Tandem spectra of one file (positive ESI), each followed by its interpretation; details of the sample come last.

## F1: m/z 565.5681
282.132 <0.11>  282.280 <1.00> [C18H36NO+]  283.285 <0.11>  284.290 <0.10>  299.318 <0.12>  310.311 <0.97> [C20H40NO+]
311.312 <0.31>  396.985 <0.10>  485.954 <0.11>  562.340 <0.16>
Identity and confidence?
Tentatively N-[2-(hexadecanoylamino)ethyl]octadecanamide, CCCCCCCCCCCCCCCCCC(=O)NCCNC(=O)CCCCCCCCCCCCCCC or a related isomer (C36H72N2O2, [M+H]+). This scan alone may not settle the call. RT = 11.5 min.
Chance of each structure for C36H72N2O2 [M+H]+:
N-[2-(hexadecanoylamino)ethyl]octadecanamide, CCCCCCCCCCCCCCCCCC(=O)NCCNC(=O)CCCCCCCCCCCCCCC, p=0.69
none of these, p=0.31

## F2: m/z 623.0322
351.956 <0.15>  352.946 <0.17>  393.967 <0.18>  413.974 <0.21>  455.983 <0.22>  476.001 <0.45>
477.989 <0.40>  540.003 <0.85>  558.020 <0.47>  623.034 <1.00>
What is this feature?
No confident match or formula. RT = 11.9 min

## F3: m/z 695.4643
95.089 <0.37>  125.137 <0.16>  137.130 <0.40>  433.228 <0.24> [C19H39NaO7P+]  575.504 <0.71> [C35H68NaO4+]  576.507 <0.51>
597.486 <0.95> [C37H66NaO4+ (H3PO4 lost)]  598.496 <1.00>  692.612 <0.20>  695.468 <0.43>
Best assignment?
Best ion formula, uncertain: C37H69NaO8P+. Likely class: Glycerophospholipids. RT = 12.1 min

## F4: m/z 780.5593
146.979 <0.12>  184.072 <1.00> [C5H15NO4P+]  208.000 <0.05> [C5H7NO6P+]  466.985 <0.04>  597.472 <0.09>  721.458 <0.08>
721.489 <0.06>  722.482 <0.06>
Which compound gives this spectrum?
Probably PC 36:5, C44H78NO8P, as [M+H]+. This scan alone may not settle the call. RT = 12.3 min

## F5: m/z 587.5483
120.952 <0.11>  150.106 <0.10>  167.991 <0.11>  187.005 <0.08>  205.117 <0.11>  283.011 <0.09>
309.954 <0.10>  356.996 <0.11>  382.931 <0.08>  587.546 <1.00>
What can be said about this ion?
Composition C36H72N2NaO2+; not identified further. This ion alone may not settle the call. RT = 11.4 min

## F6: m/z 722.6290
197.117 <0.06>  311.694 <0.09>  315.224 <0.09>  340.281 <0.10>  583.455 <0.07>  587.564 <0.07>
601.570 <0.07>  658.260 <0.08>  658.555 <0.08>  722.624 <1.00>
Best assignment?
Best ion formula, uncertain: C42H85NNaO6+. This ion alone may not settle the call. RT = 11.6 min

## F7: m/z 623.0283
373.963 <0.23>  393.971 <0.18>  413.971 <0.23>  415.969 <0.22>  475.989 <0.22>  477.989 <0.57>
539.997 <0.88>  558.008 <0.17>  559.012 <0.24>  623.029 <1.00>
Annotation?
Mass differences fit CH2O2 + H2O to 559.012. RT = 11.4 min

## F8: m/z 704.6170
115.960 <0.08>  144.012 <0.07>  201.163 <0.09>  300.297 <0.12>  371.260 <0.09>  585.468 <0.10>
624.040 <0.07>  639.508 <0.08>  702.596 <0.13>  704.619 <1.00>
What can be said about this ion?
Composition C42H83NNaO5+; not identified further. This ion alone may not settle the call. RT = 11.9 min

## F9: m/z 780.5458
120.969 <0.09> [C2H2O4P+]  125.003 <0.09>  164.017 <0.10>  184.075 <1.00> [C12H10NO+]  185.081 <0.09>  345.010 <0.11>
352.250 <0.11> [C20H34NO4+]  478.081 <0.09>  598.482 <0.11>  711.502 <0.10>
Which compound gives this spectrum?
C44H79NO8P+; most likely C44H78NO8P as [M+H]+. No structure assigned. Likely class: Glycerophospholipids. This scan alone may not settle the call. RT = 12.0 min

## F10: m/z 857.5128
109.101 <0.05> [C8H13+]  283.018 <1.00>  284.020 <0.05>  285.023 <0.05>  415.215 <0.05>  575.492 <0.14>
576.489 <0.06>  597.495 <0.05>  857.510 <0.14> [C43H79NaO13P+ (precursor)]
What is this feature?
C43H79NaO13P+; most likely C43H79O13P as [M+Na]+. No structure assigned. Likely class: Glycerophospholipids. RT = 12.2 min

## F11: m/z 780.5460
146.996 <0.16>  184.075 <1.00> [C12H10NO+]  189.921 <0.17>  196.068 <0.15>  317.229 <0.12> [C17H33O5+]  398.138 <0.17>
424.216 <0.12>  616.563 <0.12> [C40H74NO3+]  643.528 <0.22> [C41H71O5+]  715.604 <0.12>
Best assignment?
Tentatively the lipid PC 36:5 (C44H78NO8P, [M+H]+). This scan alone may not settle the call. RT = 11.4 min

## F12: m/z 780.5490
120.964 <0.20>  158.966 <0.17>  184.034 <0.16>  184.077 <1.00> [C12H10NO+]  185.087 <0.14>  279.205 <0.13>
479.364 <0.17> [C29H52O3P+]  720.640 <0.16>  753.165 <0.14>  776.630 <0.19>
Annotation?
C44H79NO8P+; most likely C44H78NO8P as [M+H]+. No structure assigned. RT = 11.3 min

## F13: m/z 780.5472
146.984 <0.10> [C4H4O4P+]  184.075 <1.00> [C12H10NO+]  185.987 <0.11>  233.180 <0.07>  340.252 <0.09>  382.228 <0.07>
597.514 <0.10>  638.589 <0.08> [C43H76NO2+]  777.589 <0.08>  777.633 <0.10>
What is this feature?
C44H79NO8P+; most likely C44H78NO8P as [M+H]+. No structure assigned. Likely class: Glycerophospholipids. RT = 11.9 min

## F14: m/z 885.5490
547.233 <0.89> [C33H31N4O4+]  548.259 <0.21>  548.298 <0.17>  606.239 <0.34>  606.285 <0.19> [C38H40NO6+]  607.273 <1.00>
608.252 <0.36>  608.295 <0.16> [C38H42NO6+]  609.234 <0.23>  885.537 <0.53>
What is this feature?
Best ion formula, uncertain: C55H73N4O6+. RT = 11.5 min.
Chance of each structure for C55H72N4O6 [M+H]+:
Pheophytin-b, C=Cc1c(C)c2cc3nc(c4c5[nH]c(cc6nc(cc1[nH]2)C(C=O)=C6CC)c(C)c5C(=O)C4C(=O)OC)C(CCC(=O)OCC=C(C)CCCC(C)CCCC(C)CCCC(C)C)C3C, p=0.14
C=CC1=C(C)c2cc3[nH]c(c4c5nc(cc6[nH]c(cc1n2)c(C=O)c6CC)C(C)=C5C(=O)C4C(=O)OC)C(CCC(=O)OCC=C(C)CCCC(C)CCCC(C)CCCC(C)C)C3C, p=0.04
none of these, p=0.82

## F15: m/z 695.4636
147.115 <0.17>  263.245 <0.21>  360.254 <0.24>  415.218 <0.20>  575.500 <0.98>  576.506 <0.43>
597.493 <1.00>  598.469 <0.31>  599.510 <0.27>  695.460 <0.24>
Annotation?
Best ion formula, uncertain: C37H69NaO8P+. RT = 12.1 min

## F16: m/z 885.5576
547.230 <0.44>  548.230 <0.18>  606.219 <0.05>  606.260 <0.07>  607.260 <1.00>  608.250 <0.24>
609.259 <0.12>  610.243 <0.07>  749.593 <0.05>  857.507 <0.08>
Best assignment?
Best ion formula, uncertain: C55H73N4O6+. This scan alone may not settle the call. RT = 11.5 min

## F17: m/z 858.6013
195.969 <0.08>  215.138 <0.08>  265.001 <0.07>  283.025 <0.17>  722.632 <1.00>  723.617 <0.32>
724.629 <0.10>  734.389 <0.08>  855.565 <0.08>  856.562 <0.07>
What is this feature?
Tentatively the lipid PC 42:7;O (C50H86NO9P, [M+H-H2O]+). This scan alone may not settle the call. RT = 11.6 min

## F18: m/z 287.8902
170.870 <0.21>  171.868 <0.33>  172.863 <0.60> [Cl2KO2S+]  190.875 <0.95>  200.872 <0.58>  201.867 <0.27>
202.876 <0.54>  208.888 <0.29>  224.900 <0.21> [C3H3ClKO5S+ (CH2ClN lost)]  226.897 <1.00>
What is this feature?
Best ion formula, uncertain: C4H5Cl2KNO5S+. This scan alone may not settle the call. RT = 12.5 min

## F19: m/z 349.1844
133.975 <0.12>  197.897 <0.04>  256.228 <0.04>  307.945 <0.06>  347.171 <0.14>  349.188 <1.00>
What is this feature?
Best ion formula, uncertain: C16H29O8+. RT = 12.1 min

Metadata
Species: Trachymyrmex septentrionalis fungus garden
Mass spectrometer: maXis
Preparation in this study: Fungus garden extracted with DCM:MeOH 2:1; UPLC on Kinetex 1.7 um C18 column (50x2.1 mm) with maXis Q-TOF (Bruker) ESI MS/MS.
Study design: Fungus gardens of the ant Trachymyrmex septentrionalis were extracted and profiled by LC-MS/MS for metabolomics. Samples are numbered fungus garden extracts with no explicit treatment groups, alongside methanol blanks and standard mixes.
Method: C18 UHPLC, maXis Q-TOF ESI
Material: fungus garden
Extract: DCM:MeOH 2:1
Data set: 20180213 NSF FGA metadata MassIVE
Tags: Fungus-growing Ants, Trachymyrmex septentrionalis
